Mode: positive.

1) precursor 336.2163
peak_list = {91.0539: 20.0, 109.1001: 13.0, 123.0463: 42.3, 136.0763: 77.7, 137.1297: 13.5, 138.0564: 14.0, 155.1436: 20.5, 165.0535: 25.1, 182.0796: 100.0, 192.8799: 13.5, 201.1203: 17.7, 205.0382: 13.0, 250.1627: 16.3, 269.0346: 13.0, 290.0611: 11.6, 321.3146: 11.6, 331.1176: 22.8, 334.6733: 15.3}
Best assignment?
[M+H]+ of C19H29NO4; probably C10:0 N-Acyl Tyrosine, CCCCCCCCCC(=O)NC(Cc1ccc(O)cc1)C(=O)O or a near isomer. Class: Carboxylic acids and derivatives. Estimated probability 0.75. RT = 227 s.
Peaks: m/z 182.0796 C9H12NO3+; m/z 165.0535 C9H9O3+; m/z 136.0763 C8H10NO+; m/z 109.1001 C8H13+; m/z 91.0539 C7H7+
Ranked candidates for C19H29NO4 [M+H]+: 42% C10:0 N-Acyl Tyrosine, CCCCCCCCCC(=O)NC(Cc1ccc(O)cc1)C(=O)O; 58% none of these

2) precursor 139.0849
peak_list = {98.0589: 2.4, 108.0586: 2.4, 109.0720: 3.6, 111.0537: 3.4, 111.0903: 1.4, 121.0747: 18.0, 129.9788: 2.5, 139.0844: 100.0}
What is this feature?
Best ion formula, uncertain: C7H11N2O+. Estimated probability 0.79. RT = 264 s.
Peaks: m/z 139.0844 C7H11N2O+ precursor; m/z 121.0747 C7H9N2+; m/z 111.0903 C6H11N2+; m/z 111.0537 C5H7N2O+; m/z 98.0589 C5H8NO+

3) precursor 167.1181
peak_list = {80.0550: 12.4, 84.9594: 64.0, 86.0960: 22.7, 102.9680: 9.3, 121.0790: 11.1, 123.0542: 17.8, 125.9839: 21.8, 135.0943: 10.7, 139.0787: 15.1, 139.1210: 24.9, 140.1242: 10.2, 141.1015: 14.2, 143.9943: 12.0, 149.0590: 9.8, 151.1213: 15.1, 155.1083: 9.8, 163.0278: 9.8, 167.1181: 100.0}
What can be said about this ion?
Best ion formula, uncertain: C9H15N2O+. A better scan would help confirm this. RT = 233 s

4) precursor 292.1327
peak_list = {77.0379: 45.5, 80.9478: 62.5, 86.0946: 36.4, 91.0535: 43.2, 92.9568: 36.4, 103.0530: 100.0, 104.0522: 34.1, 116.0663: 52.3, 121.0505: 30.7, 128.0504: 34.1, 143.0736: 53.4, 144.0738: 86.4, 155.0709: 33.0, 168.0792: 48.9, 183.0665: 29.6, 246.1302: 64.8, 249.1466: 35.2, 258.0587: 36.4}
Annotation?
Best ion formula, uncertain: C19H18NO2+. RT = 244 s

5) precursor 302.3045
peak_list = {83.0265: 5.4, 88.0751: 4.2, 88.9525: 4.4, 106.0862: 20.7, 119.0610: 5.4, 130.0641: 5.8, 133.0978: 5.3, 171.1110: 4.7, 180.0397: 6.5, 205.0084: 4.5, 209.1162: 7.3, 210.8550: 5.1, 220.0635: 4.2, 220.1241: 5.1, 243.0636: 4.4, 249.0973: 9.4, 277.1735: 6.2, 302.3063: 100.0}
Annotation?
Best ion formula, uncertain: C18H40NO2+. RT = 232 s

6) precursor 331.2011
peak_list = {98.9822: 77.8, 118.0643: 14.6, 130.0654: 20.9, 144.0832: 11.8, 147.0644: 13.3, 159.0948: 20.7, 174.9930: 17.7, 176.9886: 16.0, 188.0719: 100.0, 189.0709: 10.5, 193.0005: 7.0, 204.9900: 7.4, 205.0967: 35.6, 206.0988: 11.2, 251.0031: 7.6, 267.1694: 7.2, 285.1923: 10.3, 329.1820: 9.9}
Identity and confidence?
Composition C19H27N2O3+; not identified further. A better scan would help confirm this. RT = 223 s

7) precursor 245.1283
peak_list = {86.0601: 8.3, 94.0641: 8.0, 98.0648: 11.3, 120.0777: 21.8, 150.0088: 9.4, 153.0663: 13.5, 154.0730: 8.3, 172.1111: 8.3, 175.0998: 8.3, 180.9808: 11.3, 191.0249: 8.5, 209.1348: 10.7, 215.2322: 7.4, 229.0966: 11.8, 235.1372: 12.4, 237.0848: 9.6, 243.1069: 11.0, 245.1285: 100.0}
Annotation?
Best ion formula, uncertain: C14H17N2O2+. RT = 243 s

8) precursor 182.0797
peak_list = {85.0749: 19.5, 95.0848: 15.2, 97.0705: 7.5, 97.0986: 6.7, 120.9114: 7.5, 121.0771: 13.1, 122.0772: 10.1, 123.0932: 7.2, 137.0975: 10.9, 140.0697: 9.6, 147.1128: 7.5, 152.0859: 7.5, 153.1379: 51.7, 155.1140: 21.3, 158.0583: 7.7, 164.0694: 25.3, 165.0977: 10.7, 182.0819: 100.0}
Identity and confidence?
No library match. No formula scored well. RT = 215 s

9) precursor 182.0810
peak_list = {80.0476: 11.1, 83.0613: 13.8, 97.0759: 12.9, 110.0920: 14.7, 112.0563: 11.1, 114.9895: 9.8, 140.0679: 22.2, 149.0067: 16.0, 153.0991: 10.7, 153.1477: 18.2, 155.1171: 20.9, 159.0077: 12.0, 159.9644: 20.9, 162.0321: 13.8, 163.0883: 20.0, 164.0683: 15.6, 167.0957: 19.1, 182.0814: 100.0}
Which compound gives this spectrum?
Best ion formula, uncertain: C9H12NO3+. RT = 262 s

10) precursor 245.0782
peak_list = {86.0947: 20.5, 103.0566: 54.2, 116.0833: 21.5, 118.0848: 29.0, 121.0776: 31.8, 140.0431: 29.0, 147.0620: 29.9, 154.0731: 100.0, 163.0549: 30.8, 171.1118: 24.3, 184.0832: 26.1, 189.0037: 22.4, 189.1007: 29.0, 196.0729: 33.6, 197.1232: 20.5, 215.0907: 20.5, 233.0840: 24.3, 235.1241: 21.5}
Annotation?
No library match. No formula scored well. Low-mass fragments fit 140.0431 C5H6N3O2+, 118.0848 C5H12NO2+, 86.0947 C5H12N+. Possible markers: 86.0947 (leucine or isoleucine immonium). RT = 213 s

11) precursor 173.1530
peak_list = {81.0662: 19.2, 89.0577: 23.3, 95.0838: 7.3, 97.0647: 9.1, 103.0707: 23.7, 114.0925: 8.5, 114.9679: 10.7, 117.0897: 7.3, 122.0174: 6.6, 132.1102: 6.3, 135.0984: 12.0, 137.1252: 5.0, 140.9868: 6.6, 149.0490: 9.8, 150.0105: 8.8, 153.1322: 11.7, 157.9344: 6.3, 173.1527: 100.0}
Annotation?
Likely formula C10H20O2 ([M+H]+, ion C10H21O2+). RT = 255 s

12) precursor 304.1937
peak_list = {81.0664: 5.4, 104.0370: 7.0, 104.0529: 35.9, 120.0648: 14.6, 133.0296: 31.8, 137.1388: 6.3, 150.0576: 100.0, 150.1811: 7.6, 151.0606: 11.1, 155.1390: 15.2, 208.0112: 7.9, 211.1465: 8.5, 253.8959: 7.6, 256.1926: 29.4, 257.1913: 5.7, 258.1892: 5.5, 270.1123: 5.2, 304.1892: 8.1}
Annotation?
[M+H]+ of C15H29NO3S, probably 2-(decanoylamino)-4-methylsulfanylbutanoic acid, CCCCCCCCCC(=O)NC(CCSC)C(=O)O. Estimated probability 0.84. RT = 247 s.
Peaks: m/z 304.1892 C15H30NO3S+ precursor; m/z 258.1892 C14H28NOS+; m/z 150.0576 C5H12NO2S+ from *NC(CCSC)C(=O)O; m/z 133.0296 C5H9O2S+ from *C(CCSC)C(=O)O; m/z 120.0648 C4H10NO3+; m/z 104.0529 C4H10NS+
Ranked candidates for C15H29NO3S [M+H]+: 84% 2-(decanoylamino)-4-methylsulfanylbutanoic acid, CCCCCCCCCC(=O)NC(CCSC)C(=O)O; 16% none of these

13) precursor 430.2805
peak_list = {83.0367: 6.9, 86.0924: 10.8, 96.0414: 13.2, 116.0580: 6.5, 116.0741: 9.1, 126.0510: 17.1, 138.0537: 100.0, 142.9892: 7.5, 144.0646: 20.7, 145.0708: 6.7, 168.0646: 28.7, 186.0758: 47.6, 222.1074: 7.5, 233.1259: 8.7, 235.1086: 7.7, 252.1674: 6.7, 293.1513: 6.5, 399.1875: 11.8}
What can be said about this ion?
Best ion formula, uncertain: C22H40NO7+. Estimated probability 0.57. RT = 222 s.
Peaks: m/z 235.1086 C17H15O+; m/z 186.0758 C8H12NO4+; m/z 168.0646 C8H10NO3+; m/z 144.0646 C6H10NO3+; m/z 138.0537 C7H8NO2+

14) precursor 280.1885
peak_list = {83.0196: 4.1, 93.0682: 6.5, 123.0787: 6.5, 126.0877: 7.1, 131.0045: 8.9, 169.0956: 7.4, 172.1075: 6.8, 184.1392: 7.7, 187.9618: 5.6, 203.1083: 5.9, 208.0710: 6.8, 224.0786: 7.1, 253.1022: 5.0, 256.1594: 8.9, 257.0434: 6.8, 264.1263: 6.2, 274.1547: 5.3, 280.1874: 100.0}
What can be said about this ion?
Composition C14H27NNaO3+; not identified further. This ion alone may not settle the call. RT = 225 s

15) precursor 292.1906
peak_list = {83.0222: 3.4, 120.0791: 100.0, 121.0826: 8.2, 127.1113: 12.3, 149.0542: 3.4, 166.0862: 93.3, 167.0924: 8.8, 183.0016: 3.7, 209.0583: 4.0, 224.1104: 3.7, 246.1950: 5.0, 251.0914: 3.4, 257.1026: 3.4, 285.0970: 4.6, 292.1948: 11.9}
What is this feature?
[M+H]+ of C17H25NO3; best candidate, uncertain: Phe-C8:0, CCCCCCCC(=O)NC(Cc1ccccc1)C(=O)O. Estimated probability 0.59. RT = 229 s.
Peaks: m/z 166.0862 C9H12NO2+; m/z 127.1113 C8H15O+; m/z 120.0791 C8H10N+
Ranked candidates for C17H25NO3 [M+H]+: 59% Phe-C8:0, CCCCCCCC(=O)NC(Cc1ccccc1)C(=O)O; 41% none of these

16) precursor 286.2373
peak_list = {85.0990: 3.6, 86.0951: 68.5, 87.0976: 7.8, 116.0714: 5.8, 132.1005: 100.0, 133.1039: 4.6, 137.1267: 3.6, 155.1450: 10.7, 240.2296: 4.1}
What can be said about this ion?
Tentatively 2-(decanoylamino)hexanoic acid, CCCCCCCCCC(=O)NC(CCCC)C(=O)O or a related isomer (C16H31NO3, [M+H]+). Class: Carboxylic acids and derivatives. Estimated probability 0.51. RT = 267 s.
Peaks: m/z 240.2296 C15H30NO+; m/z 132.1005 C6H14NO2+; m/z 116.0714 C5H10NO2+; m/z 86.0951 C5H12N+
Ranked candidates for C16H31NO3 [M+H]+: 30% Leu-C10:0, CCCCCCCCCC(=O)NC(CC(C)C)C(=O)O; 4% 2-(decanoylamino)hexanoic acid, CCCCCCCCCC(=O)NC(CCCC)C(=O)O; 3% 2-(decanoylamino)-3-methylpentanoic acid, CCCCCCCCCC(=O)NC(C(=O)O)C(C)CC (in silico); 63% none of these

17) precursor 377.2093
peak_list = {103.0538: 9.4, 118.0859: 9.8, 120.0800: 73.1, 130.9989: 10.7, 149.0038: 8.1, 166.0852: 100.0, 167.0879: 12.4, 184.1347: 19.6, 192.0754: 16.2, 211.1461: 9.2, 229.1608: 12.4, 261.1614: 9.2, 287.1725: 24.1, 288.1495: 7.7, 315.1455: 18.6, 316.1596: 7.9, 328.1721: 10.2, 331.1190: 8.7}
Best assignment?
Best ion formula, uncertain: C20H29N2O5+. A better scan would help confirm this. Estimated probability 0.61. RT = 215 s.
Peaks: m/z 287.1725 C17H23N2O2+; m/z 211.1461 C16H19+; m/z 166.0852 C9H12NO2+; m/z 120.0800 C8H10N+; m/z 118.0859 C5H12NO2+; m/z 103.0538 C8H7+

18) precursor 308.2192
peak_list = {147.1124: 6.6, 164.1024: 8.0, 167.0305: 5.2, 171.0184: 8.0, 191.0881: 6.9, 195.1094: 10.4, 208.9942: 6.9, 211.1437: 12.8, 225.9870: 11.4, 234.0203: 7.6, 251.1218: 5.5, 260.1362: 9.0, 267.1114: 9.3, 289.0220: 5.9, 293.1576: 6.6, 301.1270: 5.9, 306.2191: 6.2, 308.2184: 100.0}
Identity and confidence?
Composition C16H31NNaO3+; not identified further. This ion alone may not settle the call. RT = 267 s

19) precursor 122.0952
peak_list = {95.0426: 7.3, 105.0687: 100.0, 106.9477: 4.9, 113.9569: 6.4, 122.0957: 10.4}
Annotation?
Best ion formula, uncertain: C8H12N+. A better scan would help confirm this. Estimated probability 0.87. RT = 227 s.
Peaks: m/z 122.0957 C8H12N+ precursor; m/z 105.0687 C8H9+

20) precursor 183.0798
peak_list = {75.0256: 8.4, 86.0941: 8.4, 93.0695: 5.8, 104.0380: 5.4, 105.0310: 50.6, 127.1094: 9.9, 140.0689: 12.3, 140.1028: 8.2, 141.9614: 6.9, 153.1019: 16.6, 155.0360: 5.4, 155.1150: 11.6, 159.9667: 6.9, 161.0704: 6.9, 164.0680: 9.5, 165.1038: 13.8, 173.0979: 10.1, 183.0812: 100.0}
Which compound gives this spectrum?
Composition C13H11O+; not identified further. A better scan would help confirm this. RT = 229 s

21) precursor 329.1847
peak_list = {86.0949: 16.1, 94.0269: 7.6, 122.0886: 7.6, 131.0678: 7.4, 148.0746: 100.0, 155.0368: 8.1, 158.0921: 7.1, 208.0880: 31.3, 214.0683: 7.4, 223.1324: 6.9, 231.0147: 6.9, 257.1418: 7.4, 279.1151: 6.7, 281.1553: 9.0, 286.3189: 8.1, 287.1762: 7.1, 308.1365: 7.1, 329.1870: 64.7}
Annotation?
Likely formula C19H24N2O3 ([M+H]+, ion C19H25N2O3+). A better scan would help confirm this. Estimated probability 0.76. RT = 213 s.
Peaks: m/z 329.1870 C19H25N2O3+ precursor; m/z 287.1762 C17H23N2O2+; m/z 223.1324 C13H19O3+; m/z 148.0746 C9H10NO+; m/z 131.0678 C6H11O3+; m/z 94.0269 C5H4NO+; m/z 86.0949 C5H12N+

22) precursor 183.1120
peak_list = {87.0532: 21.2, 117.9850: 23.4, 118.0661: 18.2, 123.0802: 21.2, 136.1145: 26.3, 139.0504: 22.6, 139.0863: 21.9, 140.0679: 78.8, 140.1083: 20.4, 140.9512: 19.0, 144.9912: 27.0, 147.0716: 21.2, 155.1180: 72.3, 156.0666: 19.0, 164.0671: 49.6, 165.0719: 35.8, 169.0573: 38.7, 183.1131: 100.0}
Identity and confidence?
Best ion formula, uncertain: C9H15N2O2+. A better scan would help confirm this. RT = 241 s

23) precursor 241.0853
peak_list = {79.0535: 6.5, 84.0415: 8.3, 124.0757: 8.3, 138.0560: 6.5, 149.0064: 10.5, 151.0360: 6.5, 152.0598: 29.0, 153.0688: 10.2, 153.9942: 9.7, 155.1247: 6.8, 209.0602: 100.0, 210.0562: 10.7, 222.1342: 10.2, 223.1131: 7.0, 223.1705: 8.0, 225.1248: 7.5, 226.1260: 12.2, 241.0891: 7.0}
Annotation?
Likely formula C15H12O3 ([M+H]+, ion C15H13O3+). Estimated probability 0.89. RT = 218 s.
Peaks: m/z 209.0602 C14H9O2+; m/z 153.0688 C12H9+; m/z 79.0535 C6H7+
Ranked candidates for C15H12O3 [M+H]+: 22% Methyl 2-benzoylbenzoate, COC(=O)c1ccccc1C(=O)c1ccccc1; 4% methyl 2-(4-formylphenyl)benzoate, COC(=O)c1ccccc1-c1ccc(C=O)cc1; 4% methyl 2-(2-formylphenyl)benzoate, COC(=O)c1ccccc1-c1ccccc1C=O; 70% none of these

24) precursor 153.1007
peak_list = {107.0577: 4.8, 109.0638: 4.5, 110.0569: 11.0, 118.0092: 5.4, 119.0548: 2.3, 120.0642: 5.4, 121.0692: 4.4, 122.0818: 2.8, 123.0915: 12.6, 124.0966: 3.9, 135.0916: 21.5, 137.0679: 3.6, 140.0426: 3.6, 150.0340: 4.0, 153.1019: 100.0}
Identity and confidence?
Composition C8H13N2O+; not identified further. A better scan would help confirm this. RT = 239 s

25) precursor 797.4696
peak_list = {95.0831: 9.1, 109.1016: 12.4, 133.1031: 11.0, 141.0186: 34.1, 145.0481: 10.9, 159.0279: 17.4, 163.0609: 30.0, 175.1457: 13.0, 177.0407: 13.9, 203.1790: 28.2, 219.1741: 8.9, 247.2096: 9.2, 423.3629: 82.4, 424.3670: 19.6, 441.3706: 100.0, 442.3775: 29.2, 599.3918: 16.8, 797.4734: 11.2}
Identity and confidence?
Tentatively Soyasaponin III, CC1(C)CC(O)C2(C)CCC3(C)C(=CCC4C5(C)CCC(OC6OC(C(=O)O)C(O)C(O)C6OC6OC(CO)C(O)C(O)C6O)C(C)(CO)C5CCC43C)C2C1 or a related isomer (C42H68O14, [M+H]+). Estimated probability 0.66. RT = 220 s.
Peaks: m/z 441.3706 C30H49O2+; m/z 423.3629 C30H47O+; m/z 219.1741 C15H23O+; m/z 203.1790 C15H23+; m/z 175.1457 C13H19+; m/z 159.0279 C6H7O5+; m/z 145.0481 C6H9O4+; m/z 141.0186 C6H5O4+; m/z 109.1016 C8H13+
Ranked candidates for C42H68O14 [M+H]+: 66% Soyasaponin III, CC1(C)CC(O)C2(C)CCC3(C)C(=CCC4C5(C)CCC(OC6OC(C(=O)O)C(O)C(O)C6OC6OC(CO)C(O)C(O)C6O)C(C)(CO)C5CCC43C)C2C1; 7% CC1(C)CC2C3=CCC4C5(C)CCC(OC6OC(C(=O)O)C(O)C(O)C6OC6OC(CO)C(O)C(O)C6O)C(C)(CO)C5CCC4(C)C3(C)CCC2(C)CC1O; 27% none of these

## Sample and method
Organism: Escherichia coli
Mass spectrometer: maXis 4G
Material: culture supernatant
Extract: solid-phase extraction, methanol eluate
Medium: tryptic soy broth
Dataset: AMG Bloom Attack
